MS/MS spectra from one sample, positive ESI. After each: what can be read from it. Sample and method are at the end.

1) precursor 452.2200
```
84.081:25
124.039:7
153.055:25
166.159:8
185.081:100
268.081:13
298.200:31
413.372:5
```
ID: Low-mass fragments fit 166.159 C11H20N+, 153.055 C8H9O3+, 124.039 C6H6NO2+, 84.081 C5H10N+. Possible markers: 84.081 (lysine or pipecolate immonium). RT 186 s.

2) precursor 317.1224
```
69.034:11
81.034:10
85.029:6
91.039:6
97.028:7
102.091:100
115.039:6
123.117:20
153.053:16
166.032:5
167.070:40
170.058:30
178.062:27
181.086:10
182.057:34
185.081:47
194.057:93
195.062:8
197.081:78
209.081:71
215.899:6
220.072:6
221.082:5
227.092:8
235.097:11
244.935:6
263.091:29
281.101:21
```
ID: Losses from the precursor: 2 H2O to 281.101, 3 H2O to 263.091, C5H8O4 to 185.081. Ion C14H21O8+, likely [M+H]+ of C14H20O8; structure open. Confidence 0.93. RT 130 s.

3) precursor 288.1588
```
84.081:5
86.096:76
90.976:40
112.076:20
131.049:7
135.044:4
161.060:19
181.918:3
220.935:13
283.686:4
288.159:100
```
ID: [M+H]+ of C17H21NO3; a weak lead is Piperanine, O=C(C=CCCc1ccc2c(c1)OCO2)N1CCCCC1 or something close to it. Likely class: Benzodioxoles. Confidence 0.60. RT 317 s.

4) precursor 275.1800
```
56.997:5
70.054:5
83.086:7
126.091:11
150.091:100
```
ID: Low-mass fragments fit 126.091 C7H12NO+, 83.086 C6H11+, 56.997 C2HO2+. RT 253 s.

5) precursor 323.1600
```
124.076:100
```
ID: Low-mass fragments fit 124.076 C7H10NO+. Candidate ion formulas, none certain: C16H23N2O5+ 0.37. RT 152 s.

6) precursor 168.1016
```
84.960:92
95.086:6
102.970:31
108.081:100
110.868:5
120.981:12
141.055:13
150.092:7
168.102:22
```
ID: Losses from the precursor: C2H4O2 to 108.081. Composition C9H14NO2+; not identified further. This scan alone may not settle the call. RT 220 s.

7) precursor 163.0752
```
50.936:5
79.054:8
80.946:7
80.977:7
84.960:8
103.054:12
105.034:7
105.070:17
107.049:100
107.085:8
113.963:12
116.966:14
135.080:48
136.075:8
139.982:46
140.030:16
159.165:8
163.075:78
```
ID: Losses from the precursor: CO to 135.080, C2H4O2 to 103.054. Composition C10H11O2+; not identified further. This scan alone may not settle the call. Confidence 0.91. RT 129 s.

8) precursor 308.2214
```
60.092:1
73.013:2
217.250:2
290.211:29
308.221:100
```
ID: Losses from the precursor: H2O to 290.211. Ion C18H30NO3+, likely [M+H]+ of C18H29NO3; structure open. Confidence 0.77. RT 237 s.
Candidates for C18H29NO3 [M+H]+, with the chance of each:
  O=C(O)CC1(CN2CC3(CCCCC3)CC2=O)CCCCC1: 0.24
  other: 0.76

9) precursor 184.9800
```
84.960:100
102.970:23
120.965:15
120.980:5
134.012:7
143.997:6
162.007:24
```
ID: Likely inorganic or metal-containing ion. Confidence 0.80. RT 725 s.

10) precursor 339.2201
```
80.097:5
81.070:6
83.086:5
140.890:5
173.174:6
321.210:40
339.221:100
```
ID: Losses from the precursor: H2O to 321.210. Low-mass fragments fit 83.086 C6H11+, 81.070 C6H9+. RT 420 s.

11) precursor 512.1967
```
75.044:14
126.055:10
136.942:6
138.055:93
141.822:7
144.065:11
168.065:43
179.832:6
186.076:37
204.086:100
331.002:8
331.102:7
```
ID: [M+H-H2O]+ of C20H35NO15; a weak lead is globo-H, CC(=O)NC1C(O)OC(CO)C(O)C1OC1OC(CO)C(O)C(O)C1OC1OC(C)C(O)C(O)C1O or something close to it. Confidence 0.52. RT 500 s.
Candidates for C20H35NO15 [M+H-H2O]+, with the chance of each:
  globo-H, CC(=O)NC1C(O)OC(CO)C(O)C1OC1OC(CO)C(O)C(O)C1OC1OC(C)C(O)C(O)C1O: 0.31
  Glycan Le-X Trisaccharide, CC(=O)NC1C(O)OC(CO)C(OC2OC(CO)C(O)C(O)C2O)C1OC1OC(C)C(O)C(O)C1O: 0.08
  Glycan Le-A Trisaccharide, CC(=O)NC1C(O)OC(CO)C(OC2OC(C)C(O)C(O)C2O)C1OC1OC(CO)C(O)C(O)C1O: 0.06
  other: 0.55

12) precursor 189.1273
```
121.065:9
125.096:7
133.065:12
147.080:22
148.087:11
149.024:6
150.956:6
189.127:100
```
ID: Losses from the precursor: C3H6 to 147.080, C4H8 to 133.065, C5H8 to 121.065. Composition C13H17O+; not identified further. This scan alone may not settle the call. Confidence 0.98. RT 278 s.

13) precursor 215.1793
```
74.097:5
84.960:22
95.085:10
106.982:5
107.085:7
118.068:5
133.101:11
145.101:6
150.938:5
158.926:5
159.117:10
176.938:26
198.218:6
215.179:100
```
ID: Losses from the precursor: C4H8 to 159.117. Composition C16H23+; not identified further. This scan alone may not settle the call. RT 345 s.

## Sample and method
Organism: Homo sapiens
Acquired on: Q Exactive
Sample: treatment: sleep restriction/sleep loss; material: stool; extract: ethanol-water (9:1); method: C18 reverse phase, positive mode, Q Exactive; time: visit 2
Data set: ONR Primary - Stool
Keywords: metabolomics, GNPS, Humans, Sleep
